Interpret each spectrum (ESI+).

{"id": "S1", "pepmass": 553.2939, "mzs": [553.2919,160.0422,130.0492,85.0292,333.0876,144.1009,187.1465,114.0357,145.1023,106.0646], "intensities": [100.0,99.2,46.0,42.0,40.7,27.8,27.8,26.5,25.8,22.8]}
Fragments with one fitting formula: 130.0492 C5H8NO3+, 106.0646 C7H8N+. Observed at 2.5 min.

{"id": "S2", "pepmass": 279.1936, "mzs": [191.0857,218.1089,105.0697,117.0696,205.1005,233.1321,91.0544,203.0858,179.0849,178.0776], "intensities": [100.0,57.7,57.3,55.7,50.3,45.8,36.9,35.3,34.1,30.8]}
Fragments with one fitting formula: 117.0696 C9H9+, 105.0697 C8H9+. Observed at 2.5 min.

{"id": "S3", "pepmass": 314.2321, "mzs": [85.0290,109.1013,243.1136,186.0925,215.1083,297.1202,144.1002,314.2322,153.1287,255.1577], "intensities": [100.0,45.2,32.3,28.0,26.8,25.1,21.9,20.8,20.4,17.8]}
The ion is C17H32NO4+. Observed at 2.4 min.

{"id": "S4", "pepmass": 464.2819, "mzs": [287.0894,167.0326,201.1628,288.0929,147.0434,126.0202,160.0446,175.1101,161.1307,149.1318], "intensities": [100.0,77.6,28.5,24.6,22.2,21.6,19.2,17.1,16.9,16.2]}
Ion formula probably C26H42NO4S+. Observed at 2.3 min.

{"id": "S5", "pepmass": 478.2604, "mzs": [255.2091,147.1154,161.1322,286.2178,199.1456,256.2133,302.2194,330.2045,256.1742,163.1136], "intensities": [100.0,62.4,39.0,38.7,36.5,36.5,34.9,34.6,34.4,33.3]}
The ion is C26H40NO5S+. This scan alone may not settle the call. Observed at 2.5 min.

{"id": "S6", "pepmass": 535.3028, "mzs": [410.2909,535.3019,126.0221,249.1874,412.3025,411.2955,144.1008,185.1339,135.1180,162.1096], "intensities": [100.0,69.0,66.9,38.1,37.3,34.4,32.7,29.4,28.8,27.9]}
Likely formula C25H46N2O8S ([M+H]+, ion C25H47N2O8S+). This scan alone may not settle the call. (p = 0.74). Observed at 2.3 min.
Candidates for C25H46N2O8S [M+H]+, with the chance of each: C[N+](C)(C)CC(CC(=O)[O-])OC(=O)CCCCCCCC=CCCCCCC(=O)NCCS(=O)(=O)O (in silico) 0.16 | none of these 0.84
Peak assignments: 126.0221 = C2H8NO3S+ | 144.1008 = C7H14NO2+ | 249.1874 = C13H29O2S+ | 410.2909 = C23H40NO5+ | 535.3019 = C25H47N2O8S+ precursor

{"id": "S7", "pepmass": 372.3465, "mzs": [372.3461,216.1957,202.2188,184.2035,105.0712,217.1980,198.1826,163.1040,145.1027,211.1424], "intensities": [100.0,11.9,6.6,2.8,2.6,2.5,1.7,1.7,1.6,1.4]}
Ion formula probably C22H46NO3+. Observed at 2.4 min.

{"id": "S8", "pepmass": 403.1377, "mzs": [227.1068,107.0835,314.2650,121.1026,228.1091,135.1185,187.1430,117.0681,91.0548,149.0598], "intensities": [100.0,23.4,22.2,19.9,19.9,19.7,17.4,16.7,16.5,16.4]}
Ion formula probably C21H23O8+. Observed at 2.4 min.

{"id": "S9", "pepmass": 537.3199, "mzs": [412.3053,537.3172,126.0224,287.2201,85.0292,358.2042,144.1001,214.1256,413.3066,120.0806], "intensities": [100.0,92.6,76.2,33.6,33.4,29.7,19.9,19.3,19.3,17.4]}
Likely formula C25H48N2O8S ([M+H]+, ion C25H49N2O8S+). Likely class: Fatty Acyls. (p = 0.90). Observed at 2.3 min.
Candidates for C25H48N2O8S [M+H]+, with the chance of each: C[N+](C)(C)CC(CC(=O)[O-])OC(=O)CCCCCCCCCCCCCCC(=O)NCCS(=O)(=O)O (in silico) 0.22 | none of these 0.78
Peak assignments: 85.0292 = C4H5O2+ | 120.0806 = C8H10N+ | 126.0224 = C2H8NO3S+ | 214.1256 = C11H20NOS+ | 358.2042 = C18H32NO4S+ | 412.3053 = C23H42NO5+ | 537.3172 = C25H49N2O8S+ precursor

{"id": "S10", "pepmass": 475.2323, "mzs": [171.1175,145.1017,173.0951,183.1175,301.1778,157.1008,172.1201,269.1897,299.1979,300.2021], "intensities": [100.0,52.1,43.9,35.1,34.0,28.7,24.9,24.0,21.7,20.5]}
The ion is C26H35O8+. This scan alone may not settle the call. (p = 0.93). Observed at 2.4 min.
Peak assignments: 145.1017 = C11H13+ | 157.1008 = C12H13+ | 171.1175 = C13H15+ | 173.0951 = C12H13O+ | 183.1175 = C14H15+ | 269.1897 = C19H25O+

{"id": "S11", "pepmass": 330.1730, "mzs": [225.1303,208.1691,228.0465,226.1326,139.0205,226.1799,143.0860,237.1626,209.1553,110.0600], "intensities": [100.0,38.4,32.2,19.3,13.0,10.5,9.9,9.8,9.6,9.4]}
Ion formula probably C16H28NO4S+. This scan alone may not settle the call. (p = 0.75). Observed at 2.4 min.
Peak assignments: 110.0600 = C6H8NO+ | 139.0205 = C7H7OS+ | 143.0860 = C11H11+ | 208.1691 = C13H22NO+ | 225.1303 = C13H21OS+ | 226.1799 = C13H24NO2+

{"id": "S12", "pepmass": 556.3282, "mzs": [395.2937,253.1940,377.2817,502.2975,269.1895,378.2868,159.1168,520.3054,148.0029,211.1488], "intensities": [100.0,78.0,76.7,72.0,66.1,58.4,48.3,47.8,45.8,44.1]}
Likely formula C29H49NO7S ([M+H]+, ion C29H50NO7S+). Likely class: Steroids and steroid derivatives. (p = 0.81). Observed at 2.3 min.
Candidates for C29H49NO7S [M+H]+, with the chance of each: CC(=CCCC(C)C1CCC2C3C(O)C(O)C4CC(O)CCC4(C)C3CCC12C)C(=O)NCCS(=O)(=O)O (in silico) 0.07 | CC(CCCC(C)C1CCC2C3C(=O)CC4CC(O)CCC4(C)C3CC(O)C12C)C(=O)NCCS(=O)(=O)O (in silico) 0.03 | none of these 0.90
Peak assignments: 159.1168 = C12H15+ | 211.1488 = C16H19+ | 253.1940 = C19H25+ | 269.1895 = C19H25O+ | 395.2937 = C27H39O2+ | 502.2975 = C29H44NO4S+ (3 H2O lost)

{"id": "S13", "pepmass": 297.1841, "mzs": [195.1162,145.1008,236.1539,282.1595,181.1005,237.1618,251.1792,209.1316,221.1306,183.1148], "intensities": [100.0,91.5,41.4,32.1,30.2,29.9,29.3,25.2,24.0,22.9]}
The ion is C20H25O2+. This scan alone may not settle the call. (p = 0.98). Observed at 2.3 min.
Candidates for C20H24O2 [M+H]+, with the chance of each: CC(C)c1ccc2c(c1)CCC1C3=C(CCC21C)C(=O)OC3 0.35 | none of these 0.65
Peak assignments: 145.1008 = C11H13+ | 181.1005 = C14H13+ | 195.1162 = C15H15+ | 209.1316 = C16H17+ (C4H8O2 lost) | 251.1792 = C19H23+ (CH2O2 lost)

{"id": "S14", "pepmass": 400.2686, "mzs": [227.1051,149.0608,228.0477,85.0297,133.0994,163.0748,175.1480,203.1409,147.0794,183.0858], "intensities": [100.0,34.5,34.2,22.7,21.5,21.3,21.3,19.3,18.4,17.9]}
Ion formula probably C21H38NO6+. Much of the strong signal is not assigned to this ion. Observed at 2.4 min.

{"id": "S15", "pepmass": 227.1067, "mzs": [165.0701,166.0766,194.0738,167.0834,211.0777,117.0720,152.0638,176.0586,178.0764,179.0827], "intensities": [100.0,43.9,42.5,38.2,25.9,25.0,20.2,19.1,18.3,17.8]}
The ion is C15H15O2+. This scan alone may not settle the call. Much of the strong signal is not assigned to this ion. Observed at 2.4 min.

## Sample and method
Source: Mus musculus
Acquired on: impact
Sample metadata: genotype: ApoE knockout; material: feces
Project: ApoE-Knockout Mice Hypoxia Antibiotics
Tags: Fecal, Mouse, Hypoxia
